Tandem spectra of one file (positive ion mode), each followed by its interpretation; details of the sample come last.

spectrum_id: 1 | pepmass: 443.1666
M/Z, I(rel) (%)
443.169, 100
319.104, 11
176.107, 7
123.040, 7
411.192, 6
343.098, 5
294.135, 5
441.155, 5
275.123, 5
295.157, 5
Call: Tentative composition C22H28NaO8+. A better scan would help confirm this. Eluted at 2.9 min.

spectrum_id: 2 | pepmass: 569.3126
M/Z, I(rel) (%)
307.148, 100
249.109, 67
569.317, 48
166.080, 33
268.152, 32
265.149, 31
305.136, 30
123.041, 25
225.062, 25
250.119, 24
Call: Tentative composition C24H50NaO13+. Another ion of the same compound would help confirm this. Eluted at 2.9 min.

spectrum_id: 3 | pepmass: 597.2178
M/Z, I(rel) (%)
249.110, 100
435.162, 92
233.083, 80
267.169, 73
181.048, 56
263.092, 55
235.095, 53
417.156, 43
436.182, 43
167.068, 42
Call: Tentative composition C28H37O14+. Eluted at 2.9 min.

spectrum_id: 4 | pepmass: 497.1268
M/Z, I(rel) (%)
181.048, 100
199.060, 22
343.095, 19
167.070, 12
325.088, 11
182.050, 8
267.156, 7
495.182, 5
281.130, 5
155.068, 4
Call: Tentative composition C22H25O13+. A better scan would help confirm this. Much of the strong signal is not assigned to this ion. Eluted at 2.9 min.

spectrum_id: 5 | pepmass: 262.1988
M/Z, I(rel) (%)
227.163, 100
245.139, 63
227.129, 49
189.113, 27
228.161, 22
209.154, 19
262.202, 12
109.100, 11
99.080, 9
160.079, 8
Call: Ion formula C13H28NO4+; adduct and structure open. A better scan would help confirm this. Eluted at 2.9 min.

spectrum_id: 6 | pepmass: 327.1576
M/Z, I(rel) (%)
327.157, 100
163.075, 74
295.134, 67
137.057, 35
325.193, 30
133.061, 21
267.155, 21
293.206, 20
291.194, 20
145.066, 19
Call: C20H23O4+; most likely C20H22O4 as [M+H]+. No structure assigned. Much of the strong signal is not assigned to this ion. Eluted at 3.0 min.

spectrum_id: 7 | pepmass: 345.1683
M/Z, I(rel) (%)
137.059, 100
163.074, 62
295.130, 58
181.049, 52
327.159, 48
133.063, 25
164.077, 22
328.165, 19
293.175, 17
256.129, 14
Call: C20H25O5+; most likely C20H24O5 as [M+H]+. No structure assigned. Eluted at 3.0 min.
Candidates, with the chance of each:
  10% Secoisolariciresinol, COc1cc(CC(CO)C(CO)Cc2ccc(O)c(OC)c2)ccc1O as [M+H-H2O]+
  10% 3,4-Divanillyltetrahydrofuran, COc1cc(CC2COCC2Cc2ccc(O)c(OC)c2)ccc1O as [M+H]+
  80% not listed
Peaks:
  327.159: C20H23O4+ loss of H2O
  295.130: C19H19O3+ loss of CH6O2
  181.049: C9H9O4+
  163.074: C10H11O2+
  137.059: C8H9O2+
  133.063: C9H9O+

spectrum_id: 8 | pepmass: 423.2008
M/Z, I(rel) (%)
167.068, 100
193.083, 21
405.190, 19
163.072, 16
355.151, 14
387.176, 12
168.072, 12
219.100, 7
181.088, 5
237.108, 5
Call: Tentative composition C22H31O8+. A better scan would help confirm this. Much of the strong signal is not assigned to this ion. Eluted at 3.0 min.

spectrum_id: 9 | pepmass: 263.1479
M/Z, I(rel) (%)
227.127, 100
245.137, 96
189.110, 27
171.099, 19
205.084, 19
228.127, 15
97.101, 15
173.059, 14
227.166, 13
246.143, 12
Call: C12H23O6+; most likely C12H22O6 as [M+H]+. No structure assigned. A better scan would help confirm this. Eluted at 3.0 min.
Peaks:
  245.137: C12H21O5+ loss of H2O
  227.127: C12H19O4+ loss of 2 H2O
  189.110: C9H17O4+ loss of C3H6O2
  97.101: C7H13+

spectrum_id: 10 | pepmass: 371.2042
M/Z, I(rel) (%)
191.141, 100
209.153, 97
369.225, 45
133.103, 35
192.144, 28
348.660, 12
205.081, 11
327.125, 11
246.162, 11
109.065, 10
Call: Tentative composition C19H31O7+. Much of the strong signal is not assigned to this ion. Eluted at 3.0 min.

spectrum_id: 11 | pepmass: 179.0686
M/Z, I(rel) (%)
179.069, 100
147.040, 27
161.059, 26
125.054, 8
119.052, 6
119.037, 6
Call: Ion formula C10H11O3+; adduct and structure open. Eluted at 3.0 min.

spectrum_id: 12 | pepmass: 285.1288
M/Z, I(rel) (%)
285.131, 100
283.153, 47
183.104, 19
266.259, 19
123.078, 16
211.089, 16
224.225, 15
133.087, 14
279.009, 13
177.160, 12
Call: Ion formula C12H22NaO6+; adduct and structure open. Another ion of the same compound would help confirm this. Much of the strong signal is not assigned to this ion. Eluted at 3.0 min.

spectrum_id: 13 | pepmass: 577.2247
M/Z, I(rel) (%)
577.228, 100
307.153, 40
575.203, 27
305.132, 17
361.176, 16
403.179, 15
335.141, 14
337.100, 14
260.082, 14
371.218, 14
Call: Tentative composition C27H38NaO12+. A better scan would help confirm this. Eluted at 3.0 min.
Candidates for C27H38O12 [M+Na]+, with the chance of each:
  27% Ssioriside, COc1cc(CC(CO)C(COC2OCC(O)C(O)C2O)Cc2cc(OC)c(O)c(OC)c2)cc(OC)c1O
  73% not listed
Peaks:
  577.228: C27H38NaO12+ precursor
  403.179: C15H31O12+
  361.176: C22H26NaO3+

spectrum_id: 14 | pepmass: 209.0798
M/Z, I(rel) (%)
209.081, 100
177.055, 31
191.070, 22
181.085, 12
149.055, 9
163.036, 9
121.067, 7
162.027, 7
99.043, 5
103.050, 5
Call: C11H13O4+; most likely C11H12O4 as [M+H]+. No structure assigned. Eluted at 3.1 min.
Candidates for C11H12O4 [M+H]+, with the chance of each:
  16% Sinapaldehyde, COc1cc(C=CC=O)cc(OC)c1O
  84% not listed
Peaks:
  209.081: C11H13O4+ precursor
  191.070: C11H11O3+ loss of H2O
  181.085: C10H13O3+ loss of CO
  177.055: C10H9O3+ loss of CH4O
  99.043: C5H7O2+

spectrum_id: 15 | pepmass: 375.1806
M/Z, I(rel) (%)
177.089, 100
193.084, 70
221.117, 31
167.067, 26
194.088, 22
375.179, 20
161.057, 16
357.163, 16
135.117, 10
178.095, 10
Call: Ion formula C21H27O6+; adduct and structure open. A better scan would help confirm this. Much of the strong signal is not assigned to this ion. Eluted at 3.1 min.

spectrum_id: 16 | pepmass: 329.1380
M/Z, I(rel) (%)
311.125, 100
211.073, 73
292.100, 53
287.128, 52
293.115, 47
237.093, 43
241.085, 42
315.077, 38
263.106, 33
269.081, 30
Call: C19H21O5+; most likely C19H20O5 as [M+H]+. No structure assigned. Eluted at 3.1 min.

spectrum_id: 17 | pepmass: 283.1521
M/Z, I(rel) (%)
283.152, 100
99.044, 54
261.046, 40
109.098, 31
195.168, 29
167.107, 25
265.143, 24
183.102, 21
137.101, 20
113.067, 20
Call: Tentative composition C15H23O5+. A better scan would help confirm this. Much of the strong signal is not assigned to this ion. Eluted at 3.1 min.

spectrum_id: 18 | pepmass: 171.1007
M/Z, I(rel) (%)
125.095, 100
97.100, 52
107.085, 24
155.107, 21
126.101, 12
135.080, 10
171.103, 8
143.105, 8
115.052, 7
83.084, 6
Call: Ion formula C9H15O3+; adduct and structure open. A better scan would help confirm this. Eluted at 3.1 min.
Peaks:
  171.103: C9H15O3+ precursor
  143.105: C8H15O2+ loss of CO
  135.080: C9H11O+ loss of 2 H2O
  125.095: C8H13O+ loss of CH2O2
  107.085: C8H11+ loss of CH2O2 + H2O
  97.100: C7H13+ loss of C2H2O3

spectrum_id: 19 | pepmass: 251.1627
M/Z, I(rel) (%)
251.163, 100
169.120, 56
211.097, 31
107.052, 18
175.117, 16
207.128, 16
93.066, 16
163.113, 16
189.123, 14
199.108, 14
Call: Tentative composition C15H23O3+. A better scan would help confirm this. Much of the strong signal is not assigned to this ion. Eluted at 3.1 min.

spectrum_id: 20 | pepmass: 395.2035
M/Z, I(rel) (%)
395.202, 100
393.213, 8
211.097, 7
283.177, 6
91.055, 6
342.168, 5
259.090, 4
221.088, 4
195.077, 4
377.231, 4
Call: Tentative composition C19H32NaO7+. Another ion of the same compound would help confirm this. Eluted at 3.1 min.

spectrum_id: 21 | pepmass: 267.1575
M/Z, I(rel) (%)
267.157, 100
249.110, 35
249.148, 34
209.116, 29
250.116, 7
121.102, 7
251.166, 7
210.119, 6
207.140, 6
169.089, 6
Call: C15H23O4+; most likely C15H22O4 as [M+H]+. No structure assigned. Eluted at 3.1 min.

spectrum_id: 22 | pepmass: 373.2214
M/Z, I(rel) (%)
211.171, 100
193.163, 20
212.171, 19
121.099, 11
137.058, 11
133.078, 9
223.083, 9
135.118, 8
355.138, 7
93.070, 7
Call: C19H33O7+; most likely C19H32O7 as [M+H]+. No structure assigned. Much of the strong signal is not assigned to this ion. Eluted at 3.2 min.

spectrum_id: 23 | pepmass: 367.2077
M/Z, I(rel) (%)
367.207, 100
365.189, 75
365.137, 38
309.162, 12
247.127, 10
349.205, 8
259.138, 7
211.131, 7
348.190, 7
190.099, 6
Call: Tentative composition C18H32NaO6+. A better scan would help confirm this. Eluted at 3.2 min.

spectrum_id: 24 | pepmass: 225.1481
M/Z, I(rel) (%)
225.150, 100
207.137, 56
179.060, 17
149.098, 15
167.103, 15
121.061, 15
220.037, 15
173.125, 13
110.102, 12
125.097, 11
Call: Losses from the precursor: H2O to 207.137. Eluted at 3.2 min.

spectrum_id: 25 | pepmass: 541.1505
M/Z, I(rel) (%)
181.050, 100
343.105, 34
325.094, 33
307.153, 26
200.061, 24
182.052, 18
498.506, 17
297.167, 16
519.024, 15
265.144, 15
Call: Tentative composition C24H29O14+. A better scan would help confirm this. Eluted at 3.2 min.

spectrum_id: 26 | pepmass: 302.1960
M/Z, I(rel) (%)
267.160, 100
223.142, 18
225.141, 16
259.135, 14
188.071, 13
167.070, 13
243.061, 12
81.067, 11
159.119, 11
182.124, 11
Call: Tentative composition C15H28NO5+. Eluted at 3.2 min.

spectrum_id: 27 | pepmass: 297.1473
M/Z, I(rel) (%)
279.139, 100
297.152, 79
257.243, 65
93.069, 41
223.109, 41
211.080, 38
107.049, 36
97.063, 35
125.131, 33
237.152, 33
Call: Low-mass fragments fit 125.131 C9H17+, 93.069 C7H9+. Eluted at 3.2 min.

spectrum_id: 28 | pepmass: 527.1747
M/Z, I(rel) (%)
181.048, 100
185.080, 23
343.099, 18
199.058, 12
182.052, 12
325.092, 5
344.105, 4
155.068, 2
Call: Tentatively COc1cc(C(=O)OCC2OC(Oc3cc(OC)c(OC)c(OC)c3)C(O)C(O)C2O)cc(OC)c1O or a related isomer (C24H30O13, [M+H]+). Eluted at 3.2 min.
Candidates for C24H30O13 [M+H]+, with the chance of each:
  12% COc1cc(C(=O)OCC2OC(Oc3cc(OC)c(OC)c(OC)c3)C(O)C(O)C2O)cc(OC)c1O
  4% COc1cc(OC)c(OC2OC(COC(=O)c3cc(OC)c(O)c(OC)c3)C(O)C(O)C2O)c(OC)c1 (in silico)
  84% not listed
Peaks:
  343.099: C15H19O9+
  325.092: C15H17O8+
  185.080: C9H13O4+
  181.048: C9H9O4+

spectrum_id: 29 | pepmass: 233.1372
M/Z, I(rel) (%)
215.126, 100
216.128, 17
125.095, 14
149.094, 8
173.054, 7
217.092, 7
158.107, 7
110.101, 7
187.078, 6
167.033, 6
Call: C11H21O5+; most likely C11H20O5 as [M+H]+. No structure assigned. A better scan would help confirm this. Eluted at 3.2 min.
Candidates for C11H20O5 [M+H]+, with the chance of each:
  17% 9-(2-hydroxyethoxy)-9-oxononanoic acid, O=C(O)CCCCCCCC(=O)OCCO (in silico)
  83% not listed
Peaks:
  215.126: C11H19O4+ loss of H2O
  125.095: C8H13O+

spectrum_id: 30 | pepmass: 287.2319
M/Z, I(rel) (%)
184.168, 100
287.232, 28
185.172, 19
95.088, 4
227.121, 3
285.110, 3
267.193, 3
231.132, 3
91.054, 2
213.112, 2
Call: Tentative composition C15H31N2O3+. Class: Carboxylic acids and derivatives. A better scan would help confirm this. Eluted at 3.3 min.
Candidates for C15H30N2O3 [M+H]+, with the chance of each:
  33% carboxymethyl-dimethyl-[3-(octanoylamino)propyl]azanium, CCCCCCCC(=O)NCCC[N+](C)(C)CC(=O)[O-]
  67% not listed
Peaks:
  287.232: C15H31N2O3+ precursor
  184.168: C11H22NO+

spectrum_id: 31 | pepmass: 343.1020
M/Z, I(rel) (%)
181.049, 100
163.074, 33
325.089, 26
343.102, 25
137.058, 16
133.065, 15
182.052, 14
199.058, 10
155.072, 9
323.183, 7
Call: Tentative composition C15H19O9+. Eluted at 3.3 min.
Peaks:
  343.102: C15H19O9+ precursor
  325.089: C15H17O8+ loss of H2O
  181.049: C9H9O4+
  163.074: C10H11O2+
  133.065: C9H9O+

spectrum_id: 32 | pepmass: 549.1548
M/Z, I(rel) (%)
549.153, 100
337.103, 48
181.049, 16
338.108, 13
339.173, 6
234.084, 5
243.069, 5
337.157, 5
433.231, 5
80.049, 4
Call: Tentative composition C24H30NaO13+. A better scan would help confirm this. Eluted at 3.3 min.
Peaks:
  549.153: C24H30NaO13+ precursor
  337.103: C18H18NaO5+
  243.069: C7H15O9+
  181.049: C9H9O4+

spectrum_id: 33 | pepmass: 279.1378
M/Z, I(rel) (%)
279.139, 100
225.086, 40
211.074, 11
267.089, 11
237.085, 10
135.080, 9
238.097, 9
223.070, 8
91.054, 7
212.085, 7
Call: Tentative composition C19H19O2+. Eluted at 3.3 min.

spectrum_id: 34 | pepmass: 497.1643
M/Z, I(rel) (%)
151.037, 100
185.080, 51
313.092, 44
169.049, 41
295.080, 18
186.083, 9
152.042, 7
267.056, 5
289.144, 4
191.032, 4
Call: Ion formula C23H29O12+; adduct and structure open. A better scan would help confirm this. Eluted at 3.3 min.
Peaks:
  313.092: C14H17O8+
  295.080: C14H15O7+
  289.144: C17H21O4+
  185.080: C9H13O4+
  169.049: C8H9O4+

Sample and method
Organism or sample type: Homo sapiens
MS platform: maXis
Preparation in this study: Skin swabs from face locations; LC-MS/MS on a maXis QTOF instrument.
Sample: material: facial skin swab; treatment: Colgate facial cleanser; time: day 1, 0 hours after first use
Dataset: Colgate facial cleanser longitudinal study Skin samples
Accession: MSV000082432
